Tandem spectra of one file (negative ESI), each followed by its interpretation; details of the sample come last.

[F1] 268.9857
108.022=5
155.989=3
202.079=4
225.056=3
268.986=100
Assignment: Ion C12H8ClO3S-, likely [M-H]- of C12H9ClO3S; structure open. The selected precursor is its M+2 isotope peak.

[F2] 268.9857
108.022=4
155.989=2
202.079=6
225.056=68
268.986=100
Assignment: The ion is C12H8ClO3S-. The selected precursor is its M+2 isotope peak.

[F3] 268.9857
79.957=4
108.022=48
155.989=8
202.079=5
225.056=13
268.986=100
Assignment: Ion C12H8ClO3S-, likely [M-H]- of C12H9ClO3S; structure open. The selected precursor is its M+2 isotope peak.

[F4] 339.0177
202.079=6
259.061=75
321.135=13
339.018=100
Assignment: Ion C14H11O8S-, likely [M-H]- of C14H12O8S; structure open.
Peaks:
  259.061 C14H11O5- (SO3 lost)
  339.018 C14H11O8S- (precursor)

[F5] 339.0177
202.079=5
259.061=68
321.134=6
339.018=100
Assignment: Ion C14H11O8S-, likely [M-H]- of C14H12O8S; structure open.
Peaks:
  259.061 C14H11O5- (SO3 lost)
  339.018 C14H11O8S- (precursor)

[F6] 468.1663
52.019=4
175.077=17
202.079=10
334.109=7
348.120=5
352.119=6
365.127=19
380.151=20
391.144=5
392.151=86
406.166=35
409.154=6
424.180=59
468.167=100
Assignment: Ion C25H26NO8-, likely [M-H]- of C25H27NO8; structure open.
Peaks:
  52.019 C3H2N-
  175.077 C11H11O2-
  334.109 C20H16NO4-
  352.119 C20H18NO5-
  365.127 C21H19NO5-•
  380.151 C22H22NO5- (C3H4O3 lost)
  392.151 C23H22NO5- (C2H4O3 lost)
  406.166 C24H24NO5- (CH2O3 lost)
  468.167 C25H26NO8- (precursor)

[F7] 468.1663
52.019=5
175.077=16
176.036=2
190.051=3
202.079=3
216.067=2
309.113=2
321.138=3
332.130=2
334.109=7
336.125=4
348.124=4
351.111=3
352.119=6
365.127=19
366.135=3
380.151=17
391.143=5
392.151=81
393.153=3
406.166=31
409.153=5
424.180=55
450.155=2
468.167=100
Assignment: Ion C25H26NO8-, likely [M-H]- of C25H27NO8; structure open.
Peaks:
  52.019 C3H2N-
  175.077 C11H11O2-
  334.109 C20H16NO4-
  336.125 C20H18NO4-
  348.124 C21H18NO4-
  352.119 C20H18NO5-
  365.127 C21H19NO5-•
  380.151 C22H22NO5- (C3H4O3 lost)
  392.151 C23H22NO5- (C2H4O3 lost)
  406.166 C24H24NO5- (CH2O3 lost)
  468.167 C25H26NO8- (precursor)

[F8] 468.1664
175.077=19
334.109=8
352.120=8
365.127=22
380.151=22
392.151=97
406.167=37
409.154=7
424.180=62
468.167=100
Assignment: Ion C25H26NO8-, likely [M-H]- of C25H27NO8; structure open.
Peaks:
  175.077 C11H11O2-
  334.109 C20H16NO4-
  352.120 C20H18NO5-
  365.127 C21H19NO5-•
  380.151 C22H22NO5- (C3H4O3 lost)
  392.151 C23H22NO5- (C2H4O3 lost)
  406.167 C24H24NO5- (CH2O3 lost)
  468.167 C25H26NO8- (precursor)

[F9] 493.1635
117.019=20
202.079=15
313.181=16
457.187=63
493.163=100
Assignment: Ion formula probably C25H30ClO8-.
Peaks:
  117.019 C4H5O4-
  313.181 C20H25O3-
  457.187 C25H29O8- (HCl lost)
  493.163 C25H30ClO8- (precursor)
Possible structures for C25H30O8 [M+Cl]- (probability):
  CC12C=CC(=O)C=C1CCC1C2C(=O)CC2(C)C1CCC2(O)C(=O)COC(=O)CCC(=O)O: 0.15
  none of these: 0.85

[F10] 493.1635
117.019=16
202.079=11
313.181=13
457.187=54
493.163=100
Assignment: Ion formula probably C25H30ClO8-.
Peaks:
  117.019 C4H5O4-
  313.181 C20H25O3-
  457.187 C25H29O8- (HCl lost)
  493.163 C25H30ClO8- (precursor)
Possible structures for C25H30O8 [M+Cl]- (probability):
  CC12C=CC(=O)C=C1CCC1C2C(=O)CC2(C)C1CCC2(O)C(=O)COC(=O)CCC(=O)O: 0.15
  none of these: 0.85

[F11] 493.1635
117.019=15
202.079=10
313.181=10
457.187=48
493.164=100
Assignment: Ion formula probably C25H30ClO8-.
Peaks:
  117.019 C4H5O4-
  313.181 C20H25O3-
  457.187 C25H29O8- (HCl lost)
  493.164 C25H30ClO8- (precursor)
Possible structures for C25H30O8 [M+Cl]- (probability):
  CC12C=CC(=O)C=C1CCC1C2C(=O)CC2(C)C1CCC2(O)C(=O)COC(=O)CCC(=O)O: 0.15
  none of these: 0.85

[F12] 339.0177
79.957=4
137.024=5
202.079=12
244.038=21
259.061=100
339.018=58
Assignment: Ion formula probably C14H11O8S-.
Peaks:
  137.024 C7H5O3-
  244.038 C13H8O5-•
  259.061 C14H11O5- (SO3 lost)
  339.018 C14H11O8S- (precursor)

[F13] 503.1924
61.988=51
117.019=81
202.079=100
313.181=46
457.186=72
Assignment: The ion is C26H31O10-. A better scan would help confirm this.
Peaks:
  117.019 C4H5O4-
  313.181 C20H25O3-
  457.186 C25H29O8- (CH2O2 lost)

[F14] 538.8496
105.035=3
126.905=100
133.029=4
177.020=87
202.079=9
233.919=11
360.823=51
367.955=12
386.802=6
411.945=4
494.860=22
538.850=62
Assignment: Likely inorganic or metal-containing ion.

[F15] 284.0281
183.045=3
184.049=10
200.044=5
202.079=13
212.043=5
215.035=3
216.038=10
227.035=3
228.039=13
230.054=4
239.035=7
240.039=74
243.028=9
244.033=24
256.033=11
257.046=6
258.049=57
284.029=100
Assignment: The ion is C15H7O6-. The selected precursor is its M+1 isotope peak.

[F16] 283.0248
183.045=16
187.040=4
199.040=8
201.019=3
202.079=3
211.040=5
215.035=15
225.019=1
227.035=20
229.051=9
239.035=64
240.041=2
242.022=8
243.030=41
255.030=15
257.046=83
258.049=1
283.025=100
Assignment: The ion is C15H7O6-. Class: Anthracenes.
Peaks:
  183.045 C12H7O2- (C3O4 lost)
  199.040 C12H7O3- (C3O3 lost)
  211.040 C13H7O3- (C2O3 lost)
  227.035 C13H7O4- (C2O2 lost)
  283.025 C15H7O6- (precursor)
